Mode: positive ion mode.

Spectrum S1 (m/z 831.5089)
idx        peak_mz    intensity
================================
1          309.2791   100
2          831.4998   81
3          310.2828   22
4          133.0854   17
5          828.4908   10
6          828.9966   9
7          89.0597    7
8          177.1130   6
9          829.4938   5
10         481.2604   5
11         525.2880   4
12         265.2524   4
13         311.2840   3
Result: Small ions: 89.0597 C4H9O2+. It comes off at 8.1 min.

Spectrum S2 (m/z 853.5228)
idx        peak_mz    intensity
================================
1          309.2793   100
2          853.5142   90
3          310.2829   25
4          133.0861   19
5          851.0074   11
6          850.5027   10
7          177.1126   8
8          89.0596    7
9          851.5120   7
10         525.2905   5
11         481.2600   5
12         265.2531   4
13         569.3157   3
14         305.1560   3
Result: Small ions: 89.0596 C4H9O2+. It comes off at 8.2 min.

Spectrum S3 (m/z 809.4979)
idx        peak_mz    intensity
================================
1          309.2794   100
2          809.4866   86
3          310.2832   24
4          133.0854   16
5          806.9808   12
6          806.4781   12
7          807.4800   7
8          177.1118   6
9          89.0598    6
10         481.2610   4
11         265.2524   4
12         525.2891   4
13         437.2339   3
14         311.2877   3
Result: Small ions: 89.0598 C4H9O2+. It comes off at 8.2 min.

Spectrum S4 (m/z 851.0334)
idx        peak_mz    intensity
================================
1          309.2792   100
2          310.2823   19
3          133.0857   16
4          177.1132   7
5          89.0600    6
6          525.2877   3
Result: Small ions: 89.0600 C4H9O2+. It comes off at 8.2 min.

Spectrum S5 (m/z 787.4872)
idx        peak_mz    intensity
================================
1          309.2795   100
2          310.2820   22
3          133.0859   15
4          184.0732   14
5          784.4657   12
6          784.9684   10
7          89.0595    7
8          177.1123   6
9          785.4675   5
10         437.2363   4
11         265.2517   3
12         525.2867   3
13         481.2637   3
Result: Small ions: 89.0595 C4H9O2+. It comes off at 8.2 min.

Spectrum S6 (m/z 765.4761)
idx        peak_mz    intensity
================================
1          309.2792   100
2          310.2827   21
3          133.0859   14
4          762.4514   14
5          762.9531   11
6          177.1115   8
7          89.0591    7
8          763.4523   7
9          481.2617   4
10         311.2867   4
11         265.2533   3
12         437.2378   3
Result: Small ions: 89.0591 C4H9O2+. It comes off at 8.2 min.

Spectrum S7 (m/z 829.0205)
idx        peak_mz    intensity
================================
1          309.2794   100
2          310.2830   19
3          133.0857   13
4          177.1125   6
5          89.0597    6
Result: Small ions: 89.0597 C4H9O2+. It comes off at 8.2 min.

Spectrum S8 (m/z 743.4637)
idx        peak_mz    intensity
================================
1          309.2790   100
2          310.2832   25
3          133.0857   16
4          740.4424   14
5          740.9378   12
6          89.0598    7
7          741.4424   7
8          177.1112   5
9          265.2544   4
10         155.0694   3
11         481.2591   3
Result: Small ions: 89.0598 C4H9O2+. It comes off at 8.2 min.

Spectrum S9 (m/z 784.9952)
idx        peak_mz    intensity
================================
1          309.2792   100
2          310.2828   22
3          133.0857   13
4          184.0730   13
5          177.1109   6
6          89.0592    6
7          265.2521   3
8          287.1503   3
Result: Small ions: 89.0592 C4H9O2+. It comes off at 8.2 min.

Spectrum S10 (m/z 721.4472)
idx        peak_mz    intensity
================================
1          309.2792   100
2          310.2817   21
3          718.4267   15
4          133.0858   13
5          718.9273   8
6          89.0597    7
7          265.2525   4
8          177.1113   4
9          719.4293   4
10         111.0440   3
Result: Small ions: 89.0597 C4H9O2+. It comes off at 8.3 min.

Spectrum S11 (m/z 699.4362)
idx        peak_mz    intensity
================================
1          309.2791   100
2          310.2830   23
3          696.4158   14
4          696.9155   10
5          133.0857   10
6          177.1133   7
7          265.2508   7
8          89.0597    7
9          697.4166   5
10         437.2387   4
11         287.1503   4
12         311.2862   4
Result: Small ions: 89.0597 C4H9O2+. It comes off at 8.3 min.

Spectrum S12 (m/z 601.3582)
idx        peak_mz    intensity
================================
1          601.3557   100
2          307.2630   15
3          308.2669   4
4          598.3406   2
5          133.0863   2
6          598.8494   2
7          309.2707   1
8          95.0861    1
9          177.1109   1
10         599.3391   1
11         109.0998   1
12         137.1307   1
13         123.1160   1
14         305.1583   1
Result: No confident match or formula. It comes off at 8.3 min.

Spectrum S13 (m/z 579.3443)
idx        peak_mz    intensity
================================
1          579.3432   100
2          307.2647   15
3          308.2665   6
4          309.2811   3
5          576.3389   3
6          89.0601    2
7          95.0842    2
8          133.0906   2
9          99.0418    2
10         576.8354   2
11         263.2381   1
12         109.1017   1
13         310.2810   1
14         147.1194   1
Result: Small ions: 89.0601 C4H9O2+. It comes off at 8.4 min.

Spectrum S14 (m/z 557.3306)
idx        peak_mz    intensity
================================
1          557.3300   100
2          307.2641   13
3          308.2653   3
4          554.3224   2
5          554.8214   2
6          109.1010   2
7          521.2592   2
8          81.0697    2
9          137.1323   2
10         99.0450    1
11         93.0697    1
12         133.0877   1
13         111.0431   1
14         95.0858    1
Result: Small ions: 137.1323 C10H17+, 109.1010 C8H13+, 95.0858 C7H11+, 93.0697 C7H9+, 81.0697 C6H9+. It comes off at 8.4 min.

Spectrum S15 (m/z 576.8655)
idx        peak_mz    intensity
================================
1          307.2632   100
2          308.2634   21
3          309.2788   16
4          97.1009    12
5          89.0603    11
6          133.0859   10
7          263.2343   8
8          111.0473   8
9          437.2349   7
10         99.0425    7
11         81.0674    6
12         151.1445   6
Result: Small ions: 97.1009 C7H13+. It comes off at 8.4 min.

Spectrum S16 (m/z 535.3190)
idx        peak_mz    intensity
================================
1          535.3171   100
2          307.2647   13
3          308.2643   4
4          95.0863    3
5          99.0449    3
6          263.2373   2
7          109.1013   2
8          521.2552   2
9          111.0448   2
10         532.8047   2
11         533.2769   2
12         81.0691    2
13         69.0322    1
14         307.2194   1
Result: Small ions: 109.1013 C8H13+. It comes off at 8.4 min.

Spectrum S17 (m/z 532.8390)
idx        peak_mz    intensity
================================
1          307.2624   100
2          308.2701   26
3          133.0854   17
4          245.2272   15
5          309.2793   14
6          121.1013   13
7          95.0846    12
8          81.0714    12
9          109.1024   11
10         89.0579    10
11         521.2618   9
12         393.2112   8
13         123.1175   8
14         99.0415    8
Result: Small ions: 121.1013 C9H13+. It comes off at 8.4 min.

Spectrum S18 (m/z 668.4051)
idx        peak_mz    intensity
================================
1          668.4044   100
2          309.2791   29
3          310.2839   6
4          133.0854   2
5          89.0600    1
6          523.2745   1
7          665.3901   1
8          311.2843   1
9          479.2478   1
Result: Unassigned. It comes off at 8.6 min.

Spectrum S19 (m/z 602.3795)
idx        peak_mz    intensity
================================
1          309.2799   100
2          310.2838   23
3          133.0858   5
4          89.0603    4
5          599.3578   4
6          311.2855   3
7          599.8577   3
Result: Tentative composition C29H58NNaO8P+. Another ion of the same compound would help confirm this. It comes off at 8.7 min.

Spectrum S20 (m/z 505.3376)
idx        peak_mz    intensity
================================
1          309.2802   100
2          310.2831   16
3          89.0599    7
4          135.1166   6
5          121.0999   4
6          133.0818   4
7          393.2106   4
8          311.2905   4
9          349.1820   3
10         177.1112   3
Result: Small ions: 135.1166 C10H15+, 89.0599 C4H9O2+. It comes off at 8.8 min.

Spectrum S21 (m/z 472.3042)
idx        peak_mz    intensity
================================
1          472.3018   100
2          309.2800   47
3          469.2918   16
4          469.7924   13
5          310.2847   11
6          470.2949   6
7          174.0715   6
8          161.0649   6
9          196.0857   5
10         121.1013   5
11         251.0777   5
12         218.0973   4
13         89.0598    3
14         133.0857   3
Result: Tentative composition C26H43NNaO5+. Another ion of the same compound would help confirm this. It comes off at 8.9 min.

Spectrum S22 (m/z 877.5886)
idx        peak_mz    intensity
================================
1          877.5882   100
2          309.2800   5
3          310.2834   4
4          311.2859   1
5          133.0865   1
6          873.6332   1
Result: Tentative composition C44H86NaO15+. Another ion of the same compound would help confirm this. It comes off at 8.9 min.

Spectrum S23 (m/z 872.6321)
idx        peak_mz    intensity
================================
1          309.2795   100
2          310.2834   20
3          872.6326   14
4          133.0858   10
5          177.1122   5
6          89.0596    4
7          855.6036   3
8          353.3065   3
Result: Likely formula C44H86O15 ([M+NH4]+, ion C44H90NO15+). Estimated probability 0.89. It comes off at 8.9 min.
Structure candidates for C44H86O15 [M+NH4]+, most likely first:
CCCCCCCCC=CCCCCCCCC(=O)OCCOCCOCCOCCOCCOCCOCCOCCOCCOCCOCCOCCOCCO (in silico) 0.20
other 0.80

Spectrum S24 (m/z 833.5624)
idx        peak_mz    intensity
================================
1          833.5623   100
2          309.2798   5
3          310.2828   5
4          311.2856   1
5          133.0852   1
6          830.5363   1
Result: Tentative composition C42H82NaO14+. Another ion of the same compound would help confirm this. It comes off at 8.9 min.

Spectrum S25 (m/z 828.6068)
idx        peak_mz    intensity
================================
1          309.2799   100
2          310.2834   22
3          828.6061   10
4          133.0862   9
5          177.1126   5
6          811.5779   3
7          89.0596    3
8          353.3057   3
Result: Tentative composition C42H86NO14+. This spectrum alone may not be enough to confirm it. It comes off at 8.9 min.

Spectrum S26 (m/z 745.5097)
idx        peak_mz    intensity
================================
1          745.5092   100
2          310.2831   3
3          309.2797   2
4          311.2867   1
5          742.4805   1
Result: Ion formula C38H74NaO12+; adduct and structure open. Another ion of the same compound would help confirm this. It comes off at 8.9 min.

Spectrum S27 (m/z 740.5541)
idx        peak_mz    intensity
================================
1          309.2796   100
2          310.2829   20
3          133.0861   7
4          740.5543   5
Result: Likely formula C38H74O12 ([M+NH4]+, ion C38H78NO12+). It comes off at 9.0 min.

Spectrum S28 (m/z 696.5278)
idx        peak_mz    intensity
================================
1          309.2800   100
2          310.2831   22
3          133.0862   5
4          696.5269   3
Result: Tentative composition C36H74NO11+. This scan alone may not settle the call. It comes off at 9.0 min.

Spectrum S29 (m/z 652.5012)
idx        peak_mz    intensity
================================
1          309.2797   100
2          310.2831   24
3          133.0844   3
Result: Ion formula C34H70NO10+; adduct and structure open. It comes off at 9.0 min.

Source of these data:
Source given for the study: food metagenome
MS platform: maXis
Sample metadata: material: food and beverage; method: C18 RP-UHPLC, Bruker maXis Impact Q-TOF, positive mode LC-MS/MS; extract: ethanol
Study: Global Foodomics dataset 3500
